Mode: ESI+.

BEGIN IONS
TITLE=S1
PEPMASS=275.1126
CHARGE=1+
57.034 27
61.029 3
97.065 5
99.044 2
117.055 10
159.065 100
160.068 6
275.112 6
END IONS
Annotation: Ion formula probably C12H19O7+. The call may need more than this one scan. Confidence 0.79. Observed at 5 s.
Assigned peaks: 275.112: C12H19O7+ precursor | 159.065: C7H11O4+ | 117.055: C5H9O3+ | 97.065: C6H9O+ | 57.034: C3H5O+

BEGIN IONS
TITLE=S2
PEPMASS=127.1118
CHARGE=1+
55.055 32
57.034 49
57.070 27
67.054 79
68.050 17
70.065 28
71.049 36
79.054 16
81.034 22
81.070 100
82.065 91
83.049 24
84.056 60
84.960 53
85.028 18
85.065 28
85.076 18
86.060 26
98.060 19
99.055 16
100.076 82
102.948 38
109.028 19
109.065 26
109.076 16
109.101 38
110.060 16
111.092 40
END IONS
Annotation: Losses from the precursor: H2O to 109.101, C3H6 to 85.065, C2H6O to 81.070, C4H8 to 71.049. Small ions: 111.092 C6H11N2+, 109.101 C8H13+, 85.076 C4H9N2+, 85.065 C5H9O+, 84.056 C3H6N3+, 83.049 C5H7O+, 82.065 C5H8N+, 81.070 C6H9+, 71.049 C4H7O+, 70.065 C4H8N+, 68.050 C4H6N+, 67.054 C5H7+, 57.070 C4H9+, 57.034 C3H5O+, 55.055 C4H7+. Observed at 5 s.

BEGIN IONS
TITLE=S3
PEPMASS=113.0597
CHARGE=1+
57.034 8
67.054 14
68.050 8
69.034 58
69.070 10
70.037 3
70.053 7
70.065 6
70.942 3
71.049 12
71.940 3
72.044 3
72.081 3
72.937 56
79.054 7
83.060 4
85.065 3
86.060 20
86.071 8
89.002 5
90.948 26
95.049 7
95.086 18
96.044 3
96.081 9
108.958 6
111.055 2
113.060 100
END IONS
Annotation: Losses from the precursor: H2O to 95.049, C2H2O to 71.049, CO2 to 69.070, CH2O2 to 67.054. Small ions: 95.049 C6H7O+, 83.060 C4H7N2+, 79.054 C6H7+, 71.049 C4H7O+, 69.070 C5H9+, 69.034 C4H5O+, 68.050 C4H6N+, 67.054 C5H7+, 57.034 C3H5O+. Observed at 6 s.

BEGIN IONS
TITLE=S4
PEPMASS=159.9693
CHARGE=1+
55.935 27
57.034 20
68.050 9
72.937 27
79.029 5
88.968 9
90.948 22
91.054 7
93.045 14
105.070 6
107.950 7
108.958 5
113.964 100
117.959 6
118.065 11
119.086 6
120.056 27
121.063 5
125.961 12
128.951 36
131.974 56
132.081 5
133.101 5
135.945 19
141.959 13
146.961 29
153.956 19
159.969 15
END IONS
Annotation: Likely inorganic or metal-containing ion. Confidence 0.80. Observed at 6 s.

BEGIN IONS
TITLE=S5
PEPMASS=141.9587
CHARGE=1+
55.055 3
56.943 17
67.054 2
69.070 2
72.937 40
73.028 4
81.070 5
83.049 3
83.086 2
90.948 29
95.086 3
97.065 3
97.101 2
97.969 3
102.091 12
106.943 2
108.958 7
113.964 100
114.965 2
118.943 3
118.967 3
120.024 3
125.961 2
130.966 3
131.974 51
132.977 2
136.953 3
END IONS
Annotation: Likely inorganic or metal-containing ion. Confidence 0.80. Observed at 8 s.

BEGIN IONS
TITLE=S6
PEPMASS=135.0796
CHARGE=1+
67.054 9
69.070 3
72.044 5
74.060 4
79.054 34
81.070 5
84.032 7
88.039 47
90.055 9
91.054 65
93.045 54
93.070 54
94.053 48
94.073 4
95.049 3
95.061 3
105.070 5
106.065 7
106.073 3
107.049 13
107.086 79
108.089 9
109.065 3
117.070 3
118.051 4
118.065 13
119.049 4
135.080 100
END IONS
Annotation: Losses from the precursor: CO to 107.086, C2H4 to 107.049, C2H2O to 93.070. Small ions: 107.086 C8H11+, 107.049 C7H7O+, 106.065 C7H8N+, 105.070 C8H9+, 93.070 C7H9+, 93.045 C5H5N2+, 91.054 C7H7+, 81.070 C6H9+, 79.054 C6H7+, 67.054 C5H7+. Observed at 10 s.

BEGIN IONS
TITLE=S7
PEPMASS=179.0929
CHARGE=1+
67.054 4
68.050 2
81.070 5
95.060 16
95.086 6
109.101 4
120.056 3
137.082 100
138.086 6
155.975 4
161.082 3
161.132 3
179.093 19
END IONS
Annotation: Likely formula C8H10N4O ([M+H]+, ion C8H11N4O+). Confidence 0.88. Observed at 10 s.
Assigned peaks: 179.093: C8H11N4O+ precursor | 137.082: C6H9N4+ (C2H2O lost) | 95.060: C5H7N2+ (C3H4N2O lost) | 81.070: C6H9+ (C2H2N4O lost)

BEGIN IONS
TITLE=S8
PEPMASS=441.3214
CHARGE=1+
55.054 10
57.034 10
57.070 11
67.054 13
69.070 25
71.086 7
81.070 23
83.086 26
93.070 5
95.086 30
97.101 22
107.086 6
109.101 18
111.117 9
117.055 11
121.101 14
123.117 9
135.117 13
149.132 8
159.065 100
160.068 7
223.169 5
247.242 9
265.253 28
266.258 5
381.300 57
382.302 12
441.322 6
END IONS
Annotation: Likely formula C25H44O6 ([M+H]+, ion C25H45O6+). Confidence 0.98. Observed at 11 s.
Assigned peaks: 441.322: C25H45O6+ precursor | 381.300: C23H41O4+ (C2H4O2 lost) | 265.253: C18H33O+ | 247.242: C18H31+ | 223.169: C14H23O2+ | 159.065: C7H11O4+ | 149.132: C11H17+ | 135.117: C10H15+ | 123.117: C9H15+ | 121.101: C9H13+ | 117.055: C5H9O3+ | 111.117: C8H15+ | 109.101: C8H13+ | 107.086: C8H11+ | 97.101: C7H13+ | 95.086: C7H11+ | 93.070: C7H9+ | 83.086: C6H11+ | 81.070: C6H9+ | 71.086: C5H11+ | 69.070: C5H9+ | 67.054: C5H7+ | 57.070: C4H9+ | 57.034: C3H5O+ | 55.054: C4H7+

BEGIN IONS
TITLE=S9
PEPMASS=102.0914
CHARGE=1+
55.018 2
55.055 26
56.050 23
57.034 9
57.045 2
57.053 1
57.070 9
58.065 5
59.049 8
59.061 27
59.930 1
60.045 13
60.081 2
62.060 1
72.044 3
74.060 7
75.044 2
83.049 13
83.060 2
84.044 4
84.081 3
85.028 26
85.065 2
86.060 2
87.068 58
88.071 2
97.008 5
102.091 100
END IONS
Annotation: Ion formula probably C5H12NO+. Confidence 0.80. Observed at 11 s.
Assigned peaks: 102.091: C5H12NO+ precursor | 85.065: C5H9O+ (NH3 lost) | 84.081: C5H10N+ (H2O lost) | 74.060: C3H8NO+ (C2H4 lost) | 72.044: C3H6NO+ (C2H6 lost) | 60.045: C2H6NO+ (C3H6 lost) | 59.049: C3H7O+ (C2H5N lost) | 58.065: C3H8N+ (C2H4O lost) | 57.070: C4H9+ (CH3NO lost) | 57.034: C3H5O+ (C2H7N lost) | 56.050: C3H6N+ (C2H6O lost) | 55.055: C4H7+ (CH5NO lost)

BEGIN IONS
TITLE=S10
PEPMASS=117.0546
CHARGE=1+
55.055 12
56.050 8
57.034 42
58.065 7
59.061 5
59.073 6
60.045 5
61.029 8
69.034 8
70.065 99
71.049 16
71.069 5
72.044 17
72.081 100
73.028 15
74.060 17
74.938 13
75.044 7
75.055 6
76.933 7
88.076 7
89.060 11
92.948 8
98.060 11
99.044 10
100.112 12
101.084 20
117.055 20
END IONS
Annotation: Losses from the precursor: CO to 89.060, CH2O2 to 71.049, C2H4O2 to 57.034. Small ions: 99.044 C5H7O2+, 89.060 C4H9O2+, 75.055 C2H7N2O+, 75.044 C3H7O2+, 73.028 C3H5O2+, 72.044 C3H6NO+, 71.049 C4H7O+, 69.034 C4H5O+, 61.029 C2H5O2+, 60.045 C2H6NO+, 57.034 C3H5O+, 56.050 C3H6N+, 55.055 C4H7+. Observed at 12 s.

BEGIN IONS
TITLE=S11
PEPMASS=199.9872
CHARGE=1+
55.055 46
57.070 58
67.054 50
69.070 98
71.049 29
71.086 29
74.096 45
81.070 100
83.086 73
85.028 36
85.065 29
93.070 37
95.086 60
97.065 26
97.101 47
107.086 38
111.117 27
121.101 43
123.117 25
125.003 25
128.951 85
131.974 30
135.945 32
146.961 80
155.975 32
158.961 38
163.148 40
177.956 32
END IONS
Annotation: Likely inorganic or metal-containing ion. A better scan would help confirm this. Confidence 0.67. Observed at 13 s.

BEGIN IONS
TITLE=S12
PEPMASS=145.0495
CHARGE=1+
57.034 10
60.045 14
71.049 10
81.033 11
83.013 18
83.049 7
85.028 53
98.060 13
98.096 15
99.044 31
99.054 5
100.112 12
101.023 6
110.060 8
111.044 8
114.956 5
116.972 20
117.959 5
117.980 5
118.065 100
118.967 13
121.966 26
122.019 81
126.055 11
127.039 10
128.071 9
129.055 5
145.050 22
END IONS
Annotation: Ion formula C6H9O4+; adduct and structure open. Much of the strong signal is not assigned to this ion. Observed at 13 s.

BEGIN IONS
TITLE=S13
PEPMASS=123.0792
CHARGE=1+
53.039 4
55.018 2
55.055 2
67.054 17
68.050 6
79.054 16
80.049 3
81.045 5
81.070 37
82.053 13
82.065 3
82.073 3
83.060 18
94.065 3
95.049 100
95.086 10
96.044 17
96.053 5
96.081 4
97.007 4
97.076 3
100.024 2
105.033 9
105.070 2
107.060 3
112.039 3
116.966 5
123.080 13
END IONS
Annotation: Losses from the precursor: CO to 95.086. Small ions: 95.086 C7H11+, 95.049 C6H7O+, 83.060 C4H7N2+, 81.070 C6H9+, 81.045 C4H5N2+, 79.054 C6H7+, 68.050 C4H6N+, 67.054 C5H7+. Observed at 14 s.

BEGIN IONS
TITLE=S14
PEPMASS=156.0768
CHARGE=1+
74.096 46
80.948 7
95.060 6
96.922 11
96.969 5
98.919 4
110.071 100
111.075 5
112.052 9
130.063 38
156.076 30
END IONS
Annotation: [M+H]+ of C6H9N3O2, probably histidine, NC(Cc1c[nH]cn1)C(=O)O. A better scan would help confirm this. Confidence 0.84. Observed at 16 s.
Chance of each structure for C6H9N3O2 [M+H]+: histidine, NC(Cc1c[nH]cn1)C(=O)O 0.84 | none of these 0.16
Assigned peaks: 156.076: C6H10N3O2+ precursor | 110.071: C5H8N3+ histidine immonium | 95.060: C5H7N2+ (CH3NO2 lost)

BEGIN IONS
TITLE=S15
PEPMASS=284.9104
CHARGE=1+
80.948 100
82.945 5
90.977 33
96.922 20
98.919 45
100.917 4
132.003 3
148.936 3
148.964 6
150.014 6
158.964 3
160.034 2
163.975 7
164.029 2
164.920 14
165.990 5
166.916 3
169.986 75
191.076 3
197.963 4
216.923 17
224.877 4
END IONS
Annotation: Likely inorganic or metal-containing ion. Confidence 0.80. Observed at 16 s.

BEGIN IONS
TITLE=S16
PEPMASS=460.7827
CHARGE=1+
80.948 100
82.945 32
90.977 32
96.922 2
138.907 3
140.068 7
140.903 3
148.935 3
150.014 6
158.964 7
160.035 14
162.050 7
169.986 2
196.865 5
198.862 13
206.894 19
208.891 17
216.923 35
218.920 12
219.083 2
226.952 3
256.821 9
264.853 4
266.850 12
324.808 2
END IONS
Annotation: Likely inorganic or metal-containing ion. Confidence 0.80. Observed at 18 s.

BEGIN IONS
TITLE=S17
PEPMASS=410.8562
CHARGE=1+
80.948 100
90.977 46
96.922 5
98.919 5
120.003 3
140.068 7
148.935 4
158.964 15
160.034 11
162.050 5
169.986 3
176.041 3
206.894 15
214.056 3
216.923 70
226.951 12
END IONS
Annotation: Likely inorganic or metal-containing ion. Confidence 0.80. Observed at 19 s.

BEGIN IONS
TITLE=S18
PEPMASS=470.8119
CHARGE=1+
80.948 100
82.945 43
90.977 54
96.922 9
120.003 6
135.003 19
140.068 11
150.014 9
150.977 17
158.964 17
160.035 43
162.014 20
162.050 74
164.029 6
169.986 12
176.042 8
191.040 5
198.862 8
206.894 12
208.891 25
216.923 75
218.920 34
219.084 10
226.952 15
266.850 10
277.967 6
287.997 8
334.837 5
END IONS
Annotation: Likely inorganic or metal-containing ion. Confidence 0.80. Observed at 19 s.

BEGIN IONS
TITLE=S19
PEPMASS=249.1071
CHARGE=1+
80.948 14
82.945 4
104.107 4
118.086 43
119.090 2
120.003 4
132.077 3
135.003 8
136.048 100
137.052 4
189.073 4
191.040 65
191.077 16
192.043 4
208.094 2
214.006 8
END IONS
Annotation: Ion formula probably C8H14N6NaO2+. Confidence 0.53. Observed at 20 s.
Assigned peaks: 136.048: C4H7N3NaO+ | 118.086: C5H12NO2+

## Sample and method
Sample origin: Baboon
MS platform: Q Exactive
Study design: Untargeted LC-MS/MS profiling of baboon blood samples run in positive mode with a pooled QC.
Preparation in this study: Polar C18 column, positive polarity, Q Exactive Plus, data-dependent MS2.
Method: Polar C18, positive polarity, Q Exactive Plus, ddMS2
Material: blood
Study: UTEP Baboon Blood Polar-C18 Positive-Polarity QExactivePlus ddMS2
